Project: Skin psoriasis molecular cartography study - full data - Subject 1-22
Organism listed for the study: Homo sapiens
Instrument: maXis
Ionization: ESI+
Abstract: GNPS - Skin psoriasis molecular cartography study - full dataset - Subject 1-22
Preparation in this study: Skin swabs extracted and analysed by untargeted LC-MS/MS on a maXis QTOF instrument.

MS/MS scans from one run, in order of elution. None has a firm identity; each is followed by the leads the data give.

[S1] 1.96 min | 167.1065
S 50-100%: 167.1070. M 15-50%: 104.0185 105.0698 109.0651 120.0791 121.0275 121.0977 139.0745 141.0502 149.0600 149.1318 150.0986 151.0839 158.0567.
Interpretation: Mass differences fit C2H4 to 139.0745. Fragments with one fitting formula: 105.0698 C8H9+.

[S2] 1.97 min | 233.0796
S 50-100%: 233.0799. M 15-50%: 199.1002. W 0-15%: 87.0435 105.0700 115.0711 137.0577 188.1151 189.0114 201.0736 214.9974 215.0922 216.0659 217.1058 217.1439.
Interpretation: Fragments with one fitting formula: 105.0700 C8H9+, 87.0435 C4H7O2+.

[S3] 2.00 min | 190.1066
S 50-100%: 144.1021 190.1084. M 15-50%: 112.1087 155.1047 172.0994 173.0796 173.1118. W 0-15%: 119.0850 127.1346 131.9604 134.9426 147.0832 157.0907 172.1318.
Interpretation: The ion is C8H16NO4+.

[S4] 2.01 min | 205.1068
S 50-100%: 169.0852 [C9H13O3+ (2 H2O lost)] 187.0975 [C9H15O4+ (H2O lost)]. M 15-50%: 95.0841 [C7H11+ (C2H6O5 lost)] 123.0796 [C8H11O+ (CH6O4 lost)] 151.0777. W 0-15%: 77.0447 94.0706 107.0839 133.0314 150.1017 169.1400 171.1231 178.0596 187.1400.
Interpretation: C9H17O5+; most likely C9H16O5 as [M+H]+. No structure assigned. A better scan would help confirm this. (p = 0.75)

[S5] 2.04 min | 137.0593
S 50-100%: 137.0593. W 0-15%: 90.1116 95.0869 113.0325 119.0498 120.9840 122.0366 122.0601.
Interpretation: C8H9O2+; most likely C8H8O2 as [M+H]+. No structure assigned.

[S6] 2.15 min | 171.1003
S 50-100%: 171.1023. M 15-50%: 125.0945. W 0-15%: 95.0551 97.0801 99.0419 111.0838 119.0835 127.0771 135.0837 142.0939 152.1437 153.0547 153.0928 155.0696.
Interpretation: Best ion formula, uncertain: C9H15O3+. A better scan would help confirm this.

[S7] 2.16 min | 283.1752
S 50-100%: 283.1737 [C12H27O7+ precursor]. M 15-50%: 133.0864 [C6H13O3+ (C6H14O4 lost)] 177.1140. W 0-15%: 89.0595 [C4H9O2+ (C8H18O5 lost)] 161.0590 167.1064 [C10H15O2+ (C2H12O5 lost)] 178.1149 195.1370 219.0989 221.1322 239.1465 265.0986 265.1423 281.1366.
Interpretation: Tentatively Hexaethylene glycol, OCCOCCOCCOCCOCCOCCO (C12H26O7, [M+H]+). Class: Organooxygen compounds. (p = 0.59).
Structure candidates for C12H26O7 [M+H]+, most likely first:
  Hexaethylene glycol, OCCOCCOCCOCCOCCOCCO 59%
  none of these 41%

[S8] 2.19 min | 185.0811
S 50-100%: 185.0817 [C9H13O4+ precursor]. M 15-50%: 153.0543 [C8H9O3+ (CH4O lost)]. W 0-15%: 85.0642 [C5H9O+ (C4H4O3 lost)] 95.0857 [C7H11+ (C2H2O4 lost)] 123.0774 125.0598 [C7H9O2+ (C2H4O2 lost)] 139.0418 149.1345 151.0757 154.0636 166.0955 167.1057 169.0846 170.0547.
Interpretation: [M+H]+ of C9H12O4; probably 3,4,5-Trimethoxyphenol, COc1cc(O)cc(OC)c1OC or a near isomer. Class: Phenols. A better scan would help confirm this. (p = 0.70).
Structure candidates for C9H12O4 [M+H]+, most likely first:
  3,4,5-Trimethoxyphenol, COc1cc(O)cc(OC)c1OC 21%
  2,4,5-trimethoxyphenol, COc1cc(OC)c(OC)cc1O 5%
  2,3,5-trimethoxyphenol, COc1cc(O)c(OC)c(OC)c1 4%
  none of these 70%

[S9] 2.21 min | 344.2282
S 50-100%: 185.0814 [C9H13O4+ (C5H21NO4 lost)] 327.2017 [C14H31O8+ (NH3 lost)]. M 15-50%: 133.0867 [C6H13O3+ from *CCOCCOCCO] 328.2036. W 0-15%: 89.0589 [C4H9O2+ from *CCOCCO] 123.0433 [C7H7O2+] 153.0553 [C8H9O3+ (C6H25NO5 lost)] 163.0736 177.1106 [C8H17O4+ from *CCOCCOCCOCCO] 181.0496 193.0494 221.1402 327.0867 344.2294 [C14H34NO8+ precursor].
Interpretation: [M+NH4]+ of C14H30O8, probably heptaethylene glycol, OCCOCCOCCOCCOCCOCCOCCO. Class: Organooxygen compounds. (p = 0.88).
Structure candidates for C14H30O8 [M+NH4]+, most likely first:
  heptaethylene glycol, OCCOCCOCCOCCOCCOCCOCCO 88%
  none of these 12%

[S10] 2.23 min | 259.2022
S 50-100%: 156.1380 [C9H18NO+ (C4H9NO2 lost)]. M 15-50%: 157.1423 259.2008 [C13H27N2O3+ precursor]. W 0-15%: 107.0855 [C8H11+ (C5H16N2O3 lost)] 143.1070 [C8H15O2+ (C5H12N2O lost)] 157.0862 [C8H13O3+ (C5H14N2 lost)] 181.1213 [C11H17O2+ (C2H10N2O lost)] 205.1266 223.0971 223.1302 225.1137 242.1392 242.1755 [C13H24NO3+ (NH3 lost)] 243.1670.
Interpretation: Best ion formula, uncertain: C13H27N2O3+. A better scan would help confirm this. (p = 0.71)

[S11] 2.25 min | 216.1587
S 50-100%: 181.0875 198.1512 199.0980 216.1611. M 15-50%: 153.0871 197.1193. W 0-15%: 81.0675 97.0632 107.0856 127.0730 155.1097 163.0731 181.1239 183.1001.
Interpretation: Unassigned.

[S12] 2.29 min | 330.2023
S 50-100%: 330.2025 [C18H29NNaO3+ precursor]. M 15-50%: 149.0593 [C9H9O2+ (C9H20NNaO lost)] 167.0696 [C9H11O3+ (C9H18NNa lost)] 200.1045 [C11H15NNaO+ (C7H14O2 lost)] 312.1889. W 0-15%: 105.0328 [C7H5O+] 107.0499 [C7H7O+] 116.0717 137.0601 [C8H9O2+ (C10H20NNaO lost)] 182.0825 215.1389 [C13H20NaO+ (C5H9NO2 lost)] 313.1660 315.1300 328.1972.
Interpretation: Best ion formula, uncertain: C18H29NNaO3+. A better scan would help confirm this. (p = 0.79)

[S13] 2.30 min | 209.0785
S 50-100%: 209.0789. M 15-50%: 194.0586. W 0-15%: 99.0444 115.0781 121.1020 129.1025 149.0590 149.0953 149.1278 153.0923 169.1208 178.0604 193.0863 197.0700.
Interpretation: No annotation.

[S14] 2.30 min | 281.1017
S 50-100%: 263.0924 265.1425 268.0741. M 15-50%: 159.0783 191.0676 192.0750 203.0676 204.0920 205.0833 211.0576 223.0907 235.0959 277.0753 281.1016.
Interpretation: Best ion formula, uncertain: C14H17O6+.

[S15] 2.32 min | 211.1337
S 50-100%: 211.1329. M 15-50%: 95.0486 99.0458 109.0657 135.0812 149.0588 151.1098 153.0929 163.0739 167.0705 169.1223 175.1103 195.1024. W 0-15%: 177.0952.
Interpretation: C12H19O3+; most likely C12H18O3 as [M+H]+. No structure assigned.

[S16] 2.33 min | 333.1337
S 50-100%: 137.0595 [C8H9O2+ (C10H12O4 lost)] 149.0592 [C9H9O2+ (C9H12O4 lost)] 167.0705 [C9H11O3+ (C9H10O3 lost)]. M 15-50%: 331.2098. W 0-15%: 105.0320 [C7H5O+] 145.0829 148.0961 153.0578 168.0751 179.0699 [C10H11O3+ (C8H10O3 lost)] 188.0723 283.0902 304.1330 315.1288.
Interpretation: The ion is C18H21O6+. A better scan would help confirm this. (p = 0.94)

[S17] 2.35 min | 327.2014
S 50-100%: 133.0863 [C6H13O3+ (C8H18O5 lost)] 327.2024 [C14H31O8+ precursor]. M 15-50%: 89.0589 [C4H9O2+] 177.1117 [C8H17O4+ (C6H14O4 lost)]. W 0-15%: 87.0436 [C4H7O2+] 107.0520 117.0911 [C6H13O2+] 139.0753 [C8H11O2+ (C6H20O6 lost)] 178.1155 221.1417 283.1798 309.1607 309.2279 325.1605.
Interpretation: Tentatively heptaethylene glycol, OCCOCCOCCOCCOCCOCCOCCO (C14H30O8, [M+H]+). Class: Organooxygen compounds. A better scan would help confirm this. (p = 0.57).
Structure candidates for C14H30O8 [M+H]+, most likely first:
  heptaethylene glycol, OCCOCCOCCOCCOCCOCCOCCO 57%
  none of these 43%

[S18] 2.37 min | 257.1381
S 50-100%: 133.0651 [C9H9O+ (C4H12O4 lost)] 137.0598 [C8H9O2+ (C5H12O3 lost)] 165.0905 [C10H13O2+ (C3H8O3 lost)] 183.1034 257.1386 [C13H21O5+ precursor]. M 15-50%: 166.0983 [C10H14O2+•] 223.1313 239.1263 [C13H19O4+ (H2O lost)]. W 0-15%: 75.0437 [C3H7O2+ (C10H14O3 lost)] 127.0853 175.1121 [C12H15O+ (CH6O4 lost)] 221.1174 [C13H17O3+ (2 H2O lost)] 221.1587 239.0923.
Interpretation: C13H21O5+; most likely C13H20O5 as [M+H]+. No structure assigned. (p = 0.75)

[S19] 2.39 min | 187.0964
S 50-100%: 123.0811 [C8H11O+ (CH2O2 + H2O lost)] 169.0851 [C9H13O3+ (H2O lost)] 187.0963 [C9H15O4+ precursor]. M 15-50%: 95.0859 [C7H11+ (C2H4O4 lost)] 141.0923 151.0764 153.0895. W 0-15%: 97.0633 105.0691 [C8H9+ (CH6O4 lost)] 109.0612 124.0849 142.0933 170.0897 171.1050.
Interpretation: C9H15O4+; most likely C9H14O4 as [M+H]+. No structure assigned. (p = 0.88)

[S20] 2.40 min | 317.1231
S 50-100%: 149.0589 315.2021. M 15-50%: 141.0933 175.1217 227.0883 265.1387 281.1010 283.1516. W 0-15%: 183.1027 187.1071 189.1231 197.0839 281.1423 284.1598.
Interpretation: Best ion formula, uncertain: C14H21O8+. A better scan would help confirm this. Some main peaks are unassigned, so the spectrum may be mixed.

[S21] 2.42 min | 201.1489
S 50-100%: 183.1387 [C11H19O2+ (H2O lost)]. M 15-50%: 165.0904 201.1497 [C11H21O3+ precursor]. W 0-15%: 99.0799 [C6H11O+ (C5H10O2 lost)] 119.0858 [C9H11+ (C2H10O3 lost)] 123.1195 125.1012 139.1107 [C9H15O+ (C2H6O2 lost)] 156.1099 165.1260 [C11H17O+ (2 H2O lost)] 167.1066 [C10H15O2+ (CH6O lost)] 169.0775 174.0845 183.0989.
Interpretation: C11H21O3+; most likely C11H20O3 as [M+H]+. No structure assigned. (p = 0.81).
Structure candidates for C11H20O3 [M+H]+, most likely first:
  9-acetyl pelargonic acid, CC(=O)CCCCCCCCC(=O)O 9%
  5-hydroxy-4,4-dimethyl-6-(2-methylpropyl)oxan-2-one, CC(C)CC1OC(=O)CC(C)(C)C1O 3%
  none of these 88%

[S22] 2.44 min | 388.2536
S 50-100%: 371.2278 [C16H35O9+ (NH3 lost)]. M 15-50%: 133.0854 [C6H13O3+ from *CCOCCOCCO] 207.1384 [C13H19O2+ (C3H19NO7 lost)] 372.2325 388.2534 [C16H38NO9+ precursor]. W 0-15%: 95.0859 [C7H11+] 113.0590 [C6H9O2+] 123.0816 149.0978 177.1121 [C8H17O4+ from *CCOCCOCCOCCO] 189.1278 [C13H17O+ (C3H21NO8 lost)] 208.1411 225.1495 [C13H21O3+ (C3H17NO6 lost)] 254.1493.
Interpretation: [M+NH4]+ of C16H34O9, probably Octaethylene glycol, OCCOCCOCCOCCOCCOCCOCCOCCO. (p = 0.84).
Structure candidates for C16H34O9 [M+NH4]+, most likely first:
  Octaethylene glycol, OCCOCCOCCOCCOCCOCCOCCOCCO 84%
  none of these 16%

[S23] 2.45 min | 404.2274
S 50-100%: 207.1383 [C13H19O2+ (C6H15NO6 lost)]. M 15-50%: 123.0804 [C8H11O+] 208.1449 [C13H20O2+•] 225.1467 [C13H21O3+ (C6H13NO5 lost)] 385.2079 [C19H31NO7+•]. W 0-15%: 105.0658 123.1133 133.0884 189.1271 [C13H17O+] 226.1537 235.0972 338.1636 349.1918 368.2005.
Interpretation: Best ion formula, uncertain: C19H34NO8+. (p = 0.57)

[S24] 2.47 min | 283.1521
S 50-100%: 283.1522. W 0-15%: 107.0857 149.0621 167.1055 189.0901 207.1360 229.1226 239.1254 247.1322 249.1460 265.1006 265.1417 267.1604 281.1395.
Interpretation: Best ion formula, uncertain: C15H23O5+. A better scan would help confirm this.

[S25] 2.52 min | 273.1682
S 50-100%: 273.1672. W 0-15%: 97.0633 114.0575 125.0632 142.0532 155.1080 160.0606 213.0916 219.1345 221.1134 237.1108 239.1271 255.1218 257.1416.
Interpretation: No confident match or formula.

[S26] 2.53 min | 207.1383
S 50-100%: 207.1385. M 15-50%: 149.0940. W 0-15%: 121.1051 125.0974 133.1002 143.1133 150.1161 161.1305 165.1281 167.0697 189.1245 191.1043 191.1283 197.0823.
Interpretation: The ion is C13H19O2+.

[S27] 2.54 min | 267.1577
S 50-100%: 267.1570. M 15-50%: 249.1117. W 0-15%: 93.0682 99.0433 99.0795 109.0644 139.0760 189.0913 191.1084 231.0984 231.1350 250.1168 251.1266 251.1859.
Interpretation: The ion is C15H23O4+. A better scan would help confirm this.

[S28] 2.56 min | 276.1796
S 50-100%: 223.1334 [C13H19O3+ (2 H2O + NH3 lost)] 241.1443 [C13H21O4+ (H2O + NH3 lost)] 259.1525 [C13H23O5+ (NH3 lost)]. M 15-50%: 99.0448 [C5H7O2+ (C8H19NO3 lost)] 104.0712 [C4H10NO2+ (C9H16O3 lost)] 187.1147 190.0739 205.1212 [C13H17O2+ (H9NO3 lost)] 225.1447 242.1414 243.1599 276.1808 [C13H26NO5+ precursor]. W 0-15%: 141.0908 [C8H13O2+ (C5H13NO3 lost)] 165.0889.
Interpretation: Best ion formula, uncertain: C13H26NO5+. (p = 0.88)

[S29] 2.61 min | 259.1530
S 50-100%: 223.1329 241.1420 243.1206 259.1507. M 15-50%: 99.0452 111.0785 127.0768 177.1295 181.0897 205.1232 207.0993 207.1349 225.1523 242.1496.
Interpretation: Mass differences fit H2O to 241.1420, 2 H2O to 223.1329. Tentative formulas, best first: C13H23O5+ (36% of fragment height). Top candidate: [M+H]+ of C13H22O5. Under C13H23O5+: fragments: 243.1206 C12H19O5+, 241.1420 C13H21O4+, 223.1329 C13H19O3+, 205.1232 C13H17O2+.
